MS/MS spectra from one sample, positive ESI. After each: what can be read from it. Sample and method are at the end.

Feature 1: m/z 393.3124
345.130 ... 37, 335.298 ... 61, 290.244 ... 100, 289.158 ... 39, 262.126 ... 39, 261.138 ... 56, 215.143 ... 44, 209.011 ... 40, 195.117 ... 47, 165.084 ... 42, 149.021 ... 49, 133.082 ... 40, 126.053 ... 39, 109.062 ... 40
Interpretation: Ion formula probably C21H42N2NaO3+. This ion alone may not settle the call. tR 5.2 min.

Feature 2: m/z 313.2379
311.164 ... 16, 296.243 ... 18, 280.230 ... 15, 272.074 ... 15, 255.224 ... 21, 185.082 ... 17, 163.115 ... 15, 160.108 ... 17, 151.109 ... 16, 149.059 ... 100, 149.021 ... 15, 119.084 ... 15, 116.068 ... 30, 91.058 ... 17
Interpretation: Ion formula probably C18H33O4+. This scan alone may not settle the call. tR 5.9 min.

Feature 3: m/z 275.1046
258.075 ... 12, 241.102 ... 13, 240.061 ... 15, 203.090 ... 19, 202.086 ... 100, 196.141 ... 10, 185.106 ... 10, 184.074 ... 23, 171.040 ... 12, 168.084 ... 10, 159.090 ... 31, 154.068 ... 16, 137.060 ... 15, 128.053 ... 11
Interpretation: C14H15N2O4+; most likely C14H14N2O4 as [M+H]+. No structure assigned. This scan alone may not settle the call. tR 2.4 min.
Annotated peaks: m/z 137.060 C8H9O2+ | m/z 159.090 C10H11N2+ | m/z 171.040 C6H7N2O4+ | m/z 184.074 C12H10NO+ (C2H5NO3 lost) | m/z 185.106 C12H13N2+ (C2H2O4 lost) | m/z 202.086 C12H12NO2+ (C2H3NO2 lost) | m/z 258.075 C14H12NO4+ (NH3 lost)
Structure candidates for C14H14N2O4 [M+H]+, most likely first: 12% CC1(C(=O)O)NC(C(=O)O)Cc2c1[nH]c1ccccc21 | 9% O=C(O)CC1NC(C(=O)O)Cc2c1[nH]c1ccccc21 (in silico) | 79% other

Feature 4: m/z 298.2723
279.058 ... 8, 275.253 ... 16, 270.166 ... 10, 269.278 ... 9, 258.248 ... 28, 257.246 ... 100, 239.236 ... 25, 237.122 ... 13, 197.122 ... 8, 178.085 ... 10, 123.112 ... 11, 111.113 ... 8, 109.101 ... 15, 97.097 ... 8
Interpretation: Ion formula probably C18H36NO2+. tR 1.9 min.
Annotated peaks: m/z 109.101 C8H13+ | m/z 239.236 C16H31O+ (C2H5NO lost) | m/z 257.246 C16H33O2+ (C2H3N lost)

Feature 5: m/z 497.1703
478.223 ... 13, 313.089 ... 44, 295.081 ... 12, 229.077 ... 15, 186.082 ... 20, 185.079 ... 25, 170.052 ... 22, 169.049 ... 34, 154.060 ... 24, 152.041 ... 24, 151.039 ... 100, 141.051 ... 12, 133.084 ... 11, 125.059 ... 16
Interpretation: Ion formula probably C23H29O12+. tR 3.3 min.
Annotated peaks: m/z 125.059 C7H9O2+ | m/z 133.084 C6H13O3+ | m/z 151.039 C8H7O3+ | m/z 169.049 C8H9O4+ | m/z 185.079 C9H13O4+ | m/z 295.081 C14H15O7+ | m/z 313.089 C14H17O8+

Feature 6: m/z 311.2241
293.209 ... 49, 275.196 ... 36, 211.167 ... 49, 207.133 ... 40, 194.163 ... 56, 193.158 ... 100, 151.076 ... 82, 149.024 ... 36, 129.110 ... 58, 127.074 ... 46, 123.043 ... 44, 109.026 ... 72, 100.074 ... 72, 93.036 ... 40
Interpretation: Ion formula probably C18H31O4+. This scan alone may not settle the call. tR 3.8 min.

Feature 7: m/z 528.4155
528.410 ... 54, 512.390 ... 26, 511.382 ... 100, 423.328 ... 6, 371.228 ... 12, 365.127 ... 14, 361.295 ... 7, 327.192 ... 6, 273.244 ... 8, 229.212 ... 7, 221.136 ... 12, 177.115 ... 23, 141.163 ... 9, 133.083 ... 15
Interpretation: Ion formula probably C26H58NO9+. This scan alone may not settle the call. tR 5.9 min.
Annotated peaks: m/z 141.163 C10H21+ | m/z 221.136 C10H21O5+ | m/z 371.228 C16H35O9+ | m/z 423.328 C22H47O7+ | m/z 511.382 C26H55O9+ (NH3 lost) | m/z 528.410 precursor

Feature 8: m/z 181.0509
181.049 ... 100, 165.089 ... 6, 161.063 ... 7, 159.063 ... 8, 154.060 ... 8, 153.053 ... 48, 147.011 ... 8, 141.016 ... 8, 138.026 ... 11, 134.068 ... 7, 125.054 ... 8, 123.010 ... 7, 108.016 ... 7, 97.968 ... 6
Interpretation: Ion formula probably C9H9O4+. This scan alone may not settle the call. tR 2.8 min.

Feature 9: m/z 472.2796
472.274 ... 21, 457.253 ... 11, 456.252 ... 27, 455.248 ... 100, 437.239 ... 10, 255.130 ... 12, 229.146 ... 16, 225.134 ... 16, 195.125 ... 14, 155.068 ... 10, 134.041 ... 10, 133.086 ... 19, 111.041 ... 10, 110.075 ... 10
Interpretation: Ion formula probably C20H42NO11+. This scan alone may not settle the call. tR 2.5 min.
Annotated peaks: m/z 133.086 C6H13O3+ | m/z 155.068 C8H11O3+ | m/z 225.134 C9H21O6+ | m/z 437.239 C20H37O10+ (H2O + NH3 lost) | m/z 455.248 C20H39O11+ (NH3 lost) | m/z 472.274 precursor

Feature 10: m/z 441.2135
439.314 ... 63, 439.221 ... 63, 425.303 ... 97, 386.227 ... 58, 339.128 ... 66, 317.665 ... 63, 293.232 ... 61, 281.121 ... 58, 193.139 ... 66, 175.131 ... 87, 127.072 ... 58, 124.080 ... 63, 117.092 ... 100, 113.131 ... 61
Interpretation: Ion formula probably C20H34NaO9+. This ion alone may not settle the call. tR 4.1 min.

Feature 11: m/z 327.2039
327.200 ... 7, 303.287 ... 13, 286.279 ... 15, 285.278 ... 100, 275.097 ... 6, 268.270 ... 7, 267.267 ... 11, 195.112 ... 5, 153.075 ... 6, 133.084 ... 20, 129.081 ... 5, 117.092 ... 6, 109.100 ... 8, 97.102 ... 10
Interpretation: Ion formula probably C14H31O8+. This scan alone may not settle the call. Some main peaks are unassigned, so the spectrum may be mixed. tR 2.2 min.

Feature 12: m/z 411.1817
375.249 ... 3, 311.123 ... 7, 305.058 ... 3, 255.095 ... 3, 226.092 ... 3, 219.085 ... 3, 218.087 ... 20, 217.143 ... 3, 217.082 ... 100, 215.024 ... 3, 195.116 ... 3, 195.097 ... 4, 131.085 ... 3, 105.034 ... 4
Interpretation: Ion formula probably C22H28NaO6+. tR 3.9 min.
Annotated peaks: m/z 105.034 C7H5O+

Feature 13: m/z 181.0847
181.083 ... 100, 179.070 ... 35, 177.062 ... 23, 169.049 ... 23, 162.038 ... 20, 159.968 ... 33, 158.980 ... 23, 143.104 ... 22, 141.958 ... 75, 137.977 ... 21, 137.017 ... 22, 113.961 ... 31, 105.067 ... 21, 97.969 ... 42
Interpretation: Ion formula probably C8H14NaO3+. This ion alone may not settle the call. Some main peaks are unassigned, so the spectrum may be mixed. tR 1.4 min.

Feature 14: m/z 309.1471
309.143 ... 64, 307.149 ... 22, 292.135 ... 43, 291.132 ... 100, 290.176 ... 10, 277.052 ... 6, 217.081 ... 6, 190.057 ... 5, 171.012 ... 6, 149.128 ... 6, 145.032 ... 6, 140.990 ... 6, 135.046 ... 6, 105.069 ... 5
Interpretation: C15H21N2O5+; most likely C15H20N2O5 as [M+H]+. No structure assigned. tR 3.2 min.
Annotated peaks: m/z 105.069 C8H9+ | m/z 217.081 C8H13N2O5+ (C7H8 lost) | m/z 291.132 C15H19N2O4+ (H2O lost) | m/z 309.143 precursor

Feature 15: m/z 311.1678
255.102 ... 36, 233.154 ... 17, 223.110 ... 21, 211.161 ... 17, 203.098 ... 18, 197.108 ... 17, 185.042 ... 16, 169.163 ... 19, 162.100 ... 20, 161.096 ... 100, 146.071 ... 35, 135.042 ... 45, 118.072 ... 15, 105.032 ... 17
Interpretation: [M+H]+ of C20H22O3; best candidate, uncertain: Avobenzone, COc1ccc(C(=O)CC(=O)c2ccc(C(C)(C)C)cc2)cc1. tR 7.2 min.
Annotated peaks: m/z 105.032 C7H5O+ | m/z 135.042 C8H7O2+ | m/z 161.096 C11H13O+ | m/z 223.110 C16H15O+ (C4H8O2 lost) | m/z 255.102 C16H15O3+ (C4H8 lost)
Structure candidates for C20H22O3 [M+H]+, most likely first: 56% Avobenzone, COc1ccc(C(=O)CC(=O)c2ccc(C(C)(C)C)cc2)cc1 | 44% other

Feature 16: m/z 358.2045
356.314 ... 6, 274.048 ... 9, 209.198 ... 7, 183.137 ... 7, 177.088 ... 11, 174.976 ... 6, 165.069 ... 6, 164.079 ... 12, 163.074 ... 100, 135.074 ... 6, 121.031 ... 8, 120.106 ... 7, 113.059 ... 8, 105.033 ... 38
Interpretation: Ion formula probably C21H28NO4+. This scan alone may not settle the call. tR 6.2 min.
Annotated peaks: m/z 105.033 C7H5O+ | m/z 113.059 C6H9O2+ | m/z 163.074 C10H11O2+ | m/z 165.069 C13H9+ | m/z 183.137 C11H19O2+

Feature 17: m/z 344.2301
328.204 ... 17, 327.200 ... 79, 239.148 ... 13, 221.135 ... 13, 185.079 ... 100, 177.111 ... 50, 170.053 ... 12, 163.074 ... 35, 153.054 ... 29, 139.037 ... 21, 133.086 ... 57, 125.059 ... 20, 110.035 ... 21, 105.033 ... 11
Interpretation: Likely heptaethylene glycol, OCCOCCOCCOCCOCCOCCOCCO (C14H30O8, [M+NH4]+). tR 2.2 min.
Annotated peaks: m/z 105.033 C7H5O+ | m/z 125.059 C7H9O2+ | m/z 133.086 C6H13O3+ | m/z 139.037 C7H7O3+ | m/z 153.054 C8H9O3+ | m/z 163.074 C10H11O2+ | m/z 177.111 C8H17O4+ | m/z 185.079 C9H13O4+ | m/z 239.148 C10H23O6+ | m/z 327.200 C14H31O8+ (NH3 lost)
Structure candidates for C14H30O8 [M+NH4]+, most likely first: 82% heptaethylene glycol, OCCOCCOCCOCCOCCOCCOCCO | 18% other

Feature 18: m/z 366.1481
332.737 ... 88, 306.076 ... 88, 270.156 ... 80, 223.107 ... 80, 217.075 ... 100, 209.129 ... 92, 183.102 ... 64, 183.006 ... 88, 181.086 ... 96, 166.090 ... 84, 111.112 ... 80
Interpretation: Ion formula probably C16H25NNaO7+. This ion alone may not settle the call. tR 1.7 min.

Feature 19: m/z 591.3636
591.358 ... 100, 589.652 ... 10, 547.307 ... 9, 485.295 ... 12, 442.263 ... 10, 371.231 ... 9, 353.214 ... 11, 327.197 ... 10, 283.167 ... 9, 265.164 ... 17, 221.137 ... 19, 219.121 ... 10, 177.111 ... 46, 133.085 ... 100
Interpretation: [M+H]+ of C26H54O14; best candidate, uncertain: HO-PEG13-OH, OCCOCCOCCOCCOCCOCCOCCOCCOCCOCCOCCOCCOCCO. tR 2.9 min.
Annotated peaks: m/z 133.085 C6H13O3+ | m/z 177.111 C8H17O4+ | m/z 219.121 C10H19O5+ | m/z 221.137 C10H21O5+ | m/z 265.164 C12H25O6+ | m/z 283.167 C19H23O2+ | m/z 327.197 C14H31O8+ | m/z 353.214 C16H33O8+ | m/z 485.295 C22H45O11+ | m/z 591.358 precursor
Structure candidates for C26H54O14 [M+H]+, most likely first: 56% HO-PEG13-OH, OCCOCCOCCOCCOCCOCCOCCOCCOCCOCCOCCOCCOCCO | 44% other

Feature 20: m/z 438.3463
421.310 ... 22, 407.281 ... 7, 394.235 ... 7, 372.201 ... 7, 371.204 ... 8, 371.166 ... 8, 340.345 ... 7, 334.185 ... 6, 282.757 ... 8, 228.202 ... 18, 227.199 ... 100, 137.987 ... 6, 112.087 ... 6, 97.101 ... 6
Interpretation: Tentatively CCCCCCCCCCCC(=O)OCCOCCOCCOCCOCCO or a related isomer (C22H44O7, [M+NH4]+). This scan alone may not settle the call. tR 6.3 min.
Annotated peaks: m/z 97.101 C7H13+ | m/z 227.199 C14H27O2+ | m/z 421.310 C22H45O7+ (NH3 lost)
Structure candidates for C22H44O7 [M+NH4]+, most likely first: 62% CCCCCCCCCCCC(=O)OCCOCCOCCOCCOCCO | 38% other

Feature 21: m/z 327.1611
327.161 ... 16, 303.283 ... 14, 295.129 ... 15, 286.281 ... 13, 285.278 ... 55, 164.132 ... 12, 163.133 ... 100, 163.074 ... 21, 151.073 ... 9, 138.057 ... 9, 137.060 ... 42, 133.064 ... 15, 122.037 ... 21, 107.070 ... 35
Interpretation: Ion formula probably C20H23O4+. This scan alone may not settle the call. tR 3.0 min.

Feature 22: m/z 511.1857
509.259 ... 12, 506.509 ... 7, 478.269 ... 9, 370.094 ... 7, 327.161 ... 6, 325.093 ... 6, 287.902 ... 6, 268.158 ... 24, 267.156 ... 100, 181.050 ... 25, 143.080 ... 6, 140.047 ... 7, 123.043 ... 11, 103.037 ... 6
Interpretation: Ion formula probably C24H31O12+. This scan alone may not settle the call. tR 3.0 min.
Annotated peaks: m/z 103.037 C4H7O3+ | m/z 123.043 C7H7O2+ | m/z 181.050 C9H9O4+ | m/z 267.156 C15H23O4+ | m/z 325.093 C15H17O8+

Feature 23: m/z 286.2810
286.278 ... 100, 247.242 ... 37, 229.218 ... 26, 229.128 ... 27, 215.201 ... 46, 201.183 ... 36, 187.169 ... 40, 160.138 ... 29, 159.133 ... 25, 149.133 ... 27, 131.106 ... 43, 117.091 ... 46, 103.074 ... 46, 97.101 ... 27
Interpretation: Ion formula probably C18H37O2+. The selected precursor is its M+1 isotope peak. tR 1.4 min.

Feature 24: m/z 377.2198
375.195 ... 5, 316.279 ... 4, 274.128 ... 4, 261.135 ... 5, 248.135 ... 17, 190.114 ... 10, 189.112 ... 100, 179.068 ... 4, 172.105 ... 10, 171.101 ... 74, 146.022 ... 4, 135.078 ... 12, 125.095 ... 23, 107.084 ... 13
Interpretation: Ion formula probably C18H33O8+. This scan alone may not settle the call. tR 3.1 min.
Annotated peaks: m/z 107.084 C8H11+ | m/z 125.095 C8H13O+ | m/z 135.078 C9H11O+ | m/z 171.101 C9H15O3+ | m/z 179.068 C10H11O3+ | m/z 189.112 C9H17O4+

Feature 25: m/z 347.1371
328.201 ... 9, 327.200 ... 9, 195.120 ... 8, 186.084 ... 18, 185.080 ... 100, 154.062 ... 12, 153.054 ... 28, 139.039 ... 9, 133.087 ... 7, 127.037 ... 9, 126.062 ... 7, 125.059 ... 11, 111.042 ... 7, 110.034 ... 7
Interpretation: Ion formula probably C15H23O9+. tR 2.2 min.
Annotated peaks: m/z 111.042 C6H7O2+ | m/z 125.059 C7H9O2+ | m/z 127.037 C6H7O3+ | m/z 133.087 C6H13O3+ | m/z 139.039 C7H7O3+ | m/z 153.054 C8H9O3+ | m/z 185.080 C9H13O4+ | m/z 195.120 C8H19O5+

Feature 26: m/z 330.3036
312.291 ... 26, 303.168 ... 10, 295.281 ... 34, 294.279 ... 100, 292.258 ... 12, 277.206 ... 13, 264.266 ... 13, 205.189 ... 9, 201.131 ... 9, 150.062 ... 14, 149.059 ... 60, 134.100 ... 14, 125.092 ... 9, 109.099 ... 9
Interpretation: Ion formula probably C19H40NO3+. tR 5.0 min.

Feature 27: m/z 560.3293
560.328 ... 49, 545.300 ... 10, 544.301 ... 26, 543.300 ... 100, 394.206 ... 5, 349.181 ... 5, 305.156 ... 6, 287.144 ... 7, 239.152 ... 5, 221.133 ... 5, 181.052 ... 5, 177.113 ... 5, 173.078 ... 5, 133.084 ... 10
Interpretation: Ion formula probably C24H50NO13+. tR 2.8 min.
Annotated peaks: m/z 133.084 C6H13O3+ | m/z 173.078 C8H13O4+ | m/z 221.133 C17H17+ | m/z 305.156 C14H25O7+ | m/z 543.300 C24H47O13+ (NH3 lost)
Structure candidates for C24H46O13 [M+NH4]+, most likely first: 9% OCCOCCOCCOCCOCCOC1COC2C(OCCOCCOCCOCCO)COC12 (in silico) | 4% OCCOCCOCCOCCOCCOC=COC=COCCOCCOCCOCCOCCO (in silico) | 3% O=C(O)CCCCC(=O)OCCOCCOCCOCCOCCOCCOCCOCCOCCO | 84% other

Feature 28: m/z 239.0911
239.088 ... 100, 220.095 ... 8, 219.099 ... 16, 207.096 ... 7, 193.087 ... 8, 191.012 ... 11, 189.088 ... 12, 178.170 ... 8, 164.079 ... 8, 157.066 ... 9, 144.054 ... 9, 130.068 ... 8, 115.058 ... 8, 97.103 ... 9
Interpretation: Ion formula probably C10H16NaO5+. This ion alone may not settle the call. tR 2.7 min.

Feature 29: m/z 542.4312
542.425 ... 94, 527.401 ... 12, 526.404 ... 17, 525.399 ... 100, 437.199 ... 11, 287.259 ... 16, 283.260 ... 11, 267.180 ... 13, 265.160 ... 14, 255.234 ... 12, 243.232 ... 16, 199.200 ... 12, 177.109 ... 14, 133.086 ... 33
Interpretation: C27H60NO9+; most likely C27H56O9 as [M+NH4]+. No structure assigned. Class: Organooxygen compounds. This scan alone may not settle the call. tR 6.3 min.
Annotated peaks: m/z 133.086 C6H13O3+ | m/z 177.109 C8H17O4+ | m/z 243.232 C15H31O2+ | m/z 267.180 C12H27O6+ | m/z 283.260 C18H35O2+ | m/z 287.259 C17H35O3+ | m/z 525.399 C27H57O9+ (NH3 lost) | m/z 542.425 precursor
Structure candidates for C27H56O9 [M+NH4]+, most likely first: 36% CCCCCCCCCCCOCCOCCOCCOCCOCCOCCOCCOCCO | 3% CC(C)CCCCCCCCOCCOCCOCCOCCOCCOCCOCCOCCO (in silico) | 61% other

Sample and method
Source: Homo sapiens
Mass spectrometer: maXis
Preparation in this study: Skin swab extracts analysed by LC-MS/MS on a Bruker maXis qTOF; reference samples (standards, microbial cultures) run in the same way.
Material: skin swab
Dataset: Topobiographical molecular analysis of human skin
